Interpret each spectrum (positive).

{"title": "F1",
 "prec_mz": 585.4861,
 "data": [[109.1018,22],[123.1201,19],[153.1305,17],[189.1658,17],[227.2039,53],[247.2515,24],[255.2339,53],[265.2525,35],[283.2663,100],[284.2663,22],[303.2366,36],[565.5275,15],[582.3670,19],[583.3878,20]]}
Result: Peaks explained: 265.2525 C18H33O+, 109.1018 C8H13+. Ion formula probably C38H65O4+. Some main peaks are unassigned, so the spectrum may be mixed. Eluted at 579 s.

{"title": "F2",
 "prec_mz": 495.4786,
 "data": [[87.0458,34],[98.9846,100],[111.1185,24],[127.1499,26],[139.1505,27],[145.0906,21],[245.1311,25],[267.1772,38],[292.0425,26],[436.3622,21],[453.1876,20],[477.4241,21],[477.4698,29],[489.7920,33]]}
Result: Ion formula probably C32H63O3+. A better scan would help confirm this. Eluted at 586 s.

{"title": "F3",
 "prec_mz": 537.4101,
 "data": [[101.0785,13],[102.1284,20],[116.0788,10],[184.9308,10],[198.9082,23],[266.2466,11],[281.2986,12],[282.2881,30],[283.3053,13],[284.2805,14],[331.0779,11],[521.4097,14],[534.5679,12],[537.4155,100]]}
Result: Fragments with one fitting formula: 102.1284 C6H16N+. No confident formula. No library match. Eluted at 558 s.

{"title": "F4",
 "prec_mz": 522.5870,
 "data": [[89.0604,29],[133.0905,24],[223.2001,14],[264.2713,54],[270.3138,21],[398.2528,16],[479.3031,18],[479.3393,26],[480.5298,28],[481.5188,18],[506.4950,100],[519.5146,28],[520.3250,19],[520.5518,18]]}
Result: Fragments with one fitting formula: 89.0604 C4H9O2+. Often a marker: 89.0604 (polyethylene glycol unit); isomers are possible. No confident formula. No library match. Eluted at 571 s.

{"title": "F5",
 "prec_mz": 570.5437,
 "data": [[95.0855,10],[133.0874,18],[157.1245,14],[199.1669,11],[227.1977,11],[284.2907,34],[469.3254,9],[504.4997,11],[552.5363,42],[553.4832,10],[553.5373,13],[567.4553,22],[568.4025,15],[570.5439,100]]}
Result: Ion formula probably C35H72NO4+. Eluted at 577 s.

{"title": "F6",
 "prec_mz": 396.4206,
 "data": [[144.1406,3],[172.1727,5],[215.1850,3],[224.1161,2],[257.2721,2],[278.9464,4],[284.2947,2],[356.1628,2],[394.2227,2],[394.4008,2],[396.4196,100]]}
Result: Ion formula probably C26H54NO+. Eluted at 565 s.

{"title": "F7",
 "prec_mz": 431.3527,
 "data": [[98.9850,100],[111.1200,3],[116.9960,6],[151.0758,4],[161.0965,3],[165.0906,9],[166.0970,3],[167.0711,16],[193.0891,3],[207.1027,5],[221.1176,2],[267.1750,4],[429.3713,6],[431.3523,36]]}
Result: Composition C28H47O3+; not identified further. A better scan would help confirm this. Some main peaks are unassigned, so the spectrum may be mixed. Eluted at 554 s.

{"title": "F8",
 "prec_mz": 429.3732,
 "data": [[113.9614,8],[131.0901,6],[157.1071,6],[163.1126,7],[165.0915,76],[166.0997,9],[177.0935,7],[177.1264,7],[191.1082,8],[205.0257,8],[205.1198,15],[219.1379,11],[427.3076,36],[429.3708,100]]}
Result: Assigned ions: 219.1379 C14H19O2+, 177.1264 C12H17O+, 165.0915 C10H13O2+. Ion formula probably C29H49O2+. (p = 0.85). Eluted at 581 s.

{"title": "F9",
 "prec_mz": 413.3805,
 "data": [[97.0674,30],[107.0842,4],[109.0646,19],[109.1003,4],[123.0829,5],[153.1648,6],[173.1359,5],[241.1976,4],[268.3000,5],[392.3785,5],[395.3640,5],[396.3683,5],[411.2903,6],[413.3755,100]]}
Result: Composition C29H49O+; not identified further. A better scan would help confirm this. Eluted at 593 s.

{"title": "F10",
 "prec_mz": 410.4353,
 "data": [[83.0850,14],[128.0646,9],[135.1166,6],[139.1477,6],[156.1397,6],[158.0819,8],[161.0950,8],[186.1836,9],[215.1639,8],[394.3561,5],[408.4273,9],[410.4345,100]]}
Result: Ion formula probably C27H56NO+. Eluted at 580 s.

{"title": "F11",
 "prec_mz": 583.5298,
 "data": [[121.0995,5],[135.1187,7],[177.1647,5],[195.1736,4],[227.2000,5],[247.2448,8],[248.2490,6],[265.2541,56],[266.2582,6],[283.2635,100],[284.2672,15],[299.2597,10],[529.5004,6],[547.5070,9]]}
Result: [M+H]+ of C36H70O5; a weak lead is 12-(12-hydroxyoctadecanoyloxy)octadecanoic acid, CCCCCCC(O)CCCCCCCCCCC(=O)OC(CCCCCC)CCCCCCCCCCC(=O)O or something close to it. A better scan would help confirm this. (p = 0.50). Eluted at 576 s.
Candidates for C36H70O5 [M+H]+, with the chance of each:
25% 12-(12-hydroxyoctadecanoyloxy)octadecanoic acid, CCCCCCC(O)CCCCCCCCCCC(=O)OC(CCCCCC)CCCCCCCCCCC(=O)O
9% 12-(7-hydroxyoctadecanoyloxy)octadecanoic acid, CCCCCCCCCCCC(O)CCCCCC(=O)OC(CCCCCC)CCCCCCCCCCC(=O)O
6% 18-(18-hydroxyoctadecanoyloxy)octadecanoic acid, O=C(O)CCCCCCCCCCCCCCCCCOC(=O)CCCCCCCCCCCCCCCCCO
3% 12-hydroxyoctadecanoyl 12-hydroxyoctadecanoate, CCCCCCC(O)CCCCCCCCCCC(=O)OC(=O)CCCCCCCCCCC(O)CCCCCC
57% something else

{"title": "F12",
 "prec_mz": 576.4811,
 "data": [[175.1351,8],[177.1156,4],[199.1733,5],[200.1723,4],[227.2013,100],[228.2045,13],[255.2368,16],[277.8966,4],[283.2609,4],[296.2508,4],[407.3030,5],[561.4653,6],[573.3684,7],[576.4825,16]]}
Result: Ion formula probably C32H66NO7+. This ion alone may not settle the call. (p = 0.66). Eluted at 555 s.

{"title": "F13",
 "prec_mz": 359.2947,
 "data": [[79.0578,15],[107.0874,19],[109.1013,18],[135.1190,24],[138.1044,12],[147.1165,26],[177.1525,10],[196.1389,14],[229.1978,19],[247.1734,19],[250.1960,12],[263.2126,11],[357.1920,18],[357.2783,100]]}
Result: Ion formula probably C24H39O2+. Eluted at 586 s.

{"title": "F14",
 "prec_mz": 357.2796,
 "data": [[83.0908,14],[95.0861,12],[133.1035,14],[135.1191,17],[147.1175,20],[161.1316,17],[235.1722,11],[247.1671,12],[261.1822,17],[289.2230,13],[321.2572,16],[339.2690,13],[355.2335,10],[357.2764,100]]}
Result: Mass differences fit H2O to 339.2690, 2 H2O to 321.2572. Composition C24H37O2+; not identified further. Eluted at 590 s.

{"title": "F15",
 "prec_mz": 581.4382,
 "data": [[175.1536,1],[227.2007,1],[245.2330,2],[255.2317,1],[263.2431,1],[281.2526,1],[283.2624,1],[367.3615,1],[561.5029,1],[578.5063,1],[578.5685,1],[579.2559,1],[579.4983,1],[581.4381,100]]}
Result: Ion formula probably C32H62NaO7+. This ion alone may not settle the call. Eluted at 555 s.

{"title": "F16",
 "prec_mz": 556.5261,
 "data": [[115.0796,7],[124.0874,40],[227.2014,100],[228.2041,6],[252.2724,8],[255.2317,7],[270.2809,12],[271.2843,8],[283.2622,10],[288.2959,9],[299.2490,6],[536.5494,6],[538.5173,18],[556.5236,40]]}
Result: Ion formula probably C34H70NO4+. A better scan would help confirm this. (p = 0.88). Eluted at 556 s.

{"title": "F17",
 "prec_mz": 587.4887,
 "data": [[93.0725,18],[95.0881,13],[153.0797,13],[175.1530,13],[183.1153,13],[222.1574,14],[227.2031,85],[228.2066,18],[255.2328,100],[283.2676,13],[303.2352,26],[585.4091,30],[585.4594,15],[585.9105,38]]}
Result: Ion formula probably C34H67O7+. A better scan would help confirm this. Some main peaks are unassigned, so the spectrum may be mixed. Eluted at 580 s.

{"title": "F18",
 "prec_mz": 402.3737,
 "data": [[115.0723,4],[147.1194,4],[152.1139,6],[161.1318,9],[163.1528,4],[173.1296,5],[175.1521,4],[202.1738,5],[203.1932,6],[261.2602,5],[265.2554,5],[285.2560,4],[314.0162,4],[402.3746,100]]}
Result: Peaks explained: 285.2560 C21H33+, 161.1318 C12H17+. Ion formula probably C27H48NO+. Eluted at 563 s.

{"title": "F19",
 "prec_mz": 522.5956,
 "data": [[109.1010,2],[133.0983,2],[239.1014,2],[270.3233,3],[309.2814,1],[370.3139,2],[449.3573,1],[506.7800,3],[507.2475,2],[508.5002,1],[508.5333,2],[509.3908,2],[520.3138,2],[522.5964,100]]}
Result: Ion formula probably C36H76N+. A better scan would help confirm this. Eluted at 582 s.

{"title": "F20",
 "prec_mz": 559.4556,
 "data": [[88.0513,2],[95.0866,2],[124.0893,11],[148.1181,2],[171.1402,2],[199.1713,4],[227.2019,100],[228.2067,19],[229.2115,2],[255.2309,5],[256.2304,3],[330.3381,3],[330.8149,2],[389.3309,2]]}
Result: Ion formula probably C32H63O7+. A better scan would help confirm this. Eluted at 554 s.

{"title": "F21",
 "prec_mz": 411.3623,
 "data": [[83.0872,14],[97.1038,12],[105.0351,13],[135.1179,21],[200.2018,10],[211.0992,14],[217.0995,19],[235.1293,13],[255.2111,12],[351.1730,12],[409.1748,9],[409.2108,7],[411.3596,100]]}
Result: Composition C29H47O+; not identified further. A better scan would help confirm this. Eluted at 581 s.

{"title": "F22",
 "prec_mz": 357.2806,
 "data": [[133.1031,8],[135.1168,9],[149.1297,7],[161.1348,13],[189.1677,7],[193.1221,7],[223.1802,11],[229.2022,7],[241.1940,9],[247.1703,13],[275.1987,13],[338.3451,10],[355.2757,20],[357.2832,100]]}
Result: Fragments with one fitting formula: 135.1168 C10H15+. No confident formula. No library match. Eluted at 569 s.

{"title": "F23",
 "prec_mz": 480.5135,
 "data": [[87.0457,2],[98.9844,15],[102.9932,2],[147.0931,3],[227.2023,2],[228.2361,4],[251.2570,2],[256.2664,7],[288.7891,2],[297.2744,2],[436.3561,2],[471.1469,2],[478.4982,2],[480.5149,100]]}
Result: Ion formula probably C32H66NO+. Eluted at 565 s.

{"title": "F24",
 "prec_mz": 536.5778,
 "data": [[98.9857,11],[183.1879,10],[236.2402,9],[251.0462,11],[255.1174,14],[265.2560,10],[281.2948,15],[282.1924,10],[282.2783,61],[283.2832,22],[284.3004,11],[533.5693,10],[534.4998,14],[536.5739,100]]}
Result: Ion formula probably C36H74NO+. Eluted at 570 s.

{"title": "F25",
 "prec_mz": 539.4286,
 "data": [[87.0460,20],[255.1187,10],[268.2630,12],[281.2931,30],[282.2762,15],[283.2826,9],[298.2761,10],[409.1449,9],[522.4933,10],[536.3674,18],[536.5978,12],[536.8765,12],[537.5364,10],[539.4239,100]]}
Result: Ion formula probably C30H60NaO6+. This ion alone may not settle the call. Some main peaks are unassigned, so the spectrum may be mixed. Eluted at 553 s.

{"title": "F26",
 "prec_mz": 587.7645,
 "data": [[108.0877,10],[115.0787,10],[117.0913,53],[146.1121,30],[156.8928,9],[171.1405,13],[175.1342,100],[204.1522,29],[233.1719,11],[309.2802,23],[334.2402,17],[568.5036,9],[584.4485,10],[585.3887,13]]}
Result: Fragments with one fitting formula: 117.0913 C6H13O2+. No confident formula. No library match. Eluted at 559 s.

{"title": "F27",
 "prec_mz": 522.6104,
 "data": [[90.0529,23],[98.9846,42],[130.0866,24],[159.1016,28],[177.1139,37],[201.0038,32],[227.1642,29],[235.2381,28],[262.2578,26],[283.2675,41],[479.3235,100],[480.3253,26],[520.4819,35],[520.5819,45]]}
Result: Fragments with one fitting formula: 159.1016 C8H15O3+, 130.0866 C6H12NO2+. No confident formula. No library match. Eluted at 556 s.

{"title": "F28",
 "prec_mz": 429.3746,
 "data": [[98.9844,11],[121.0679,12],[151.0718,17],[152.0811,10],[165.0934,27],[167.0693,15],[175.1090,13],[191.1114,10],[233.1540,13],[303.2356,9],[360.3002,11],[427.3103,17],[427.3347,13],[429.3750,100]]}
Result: Composition C29H49O2+; not identified further. A better scan would help confirm this. Eluted at 556 s.

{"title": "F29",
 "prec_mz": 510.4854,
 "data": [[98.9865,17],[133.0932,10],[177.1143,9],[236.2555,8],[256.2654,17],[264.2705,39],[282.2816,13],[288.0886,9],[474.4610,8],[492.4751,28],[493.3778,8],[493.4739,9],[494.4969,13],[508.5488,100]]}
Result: Mass differences fit H2O to 492.4751. Composition C32H64NO3+; not identified further. A better scan would help confirm this. Eluted at 560 s.

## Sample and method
Species: Homo sapiens
MS platform: maXis
Study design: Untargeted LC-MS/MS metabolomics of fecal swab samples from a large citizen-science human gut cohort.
Material: feces
Extract: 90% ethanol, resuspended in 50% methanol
Project: AmericanGut3K dataset
Accession: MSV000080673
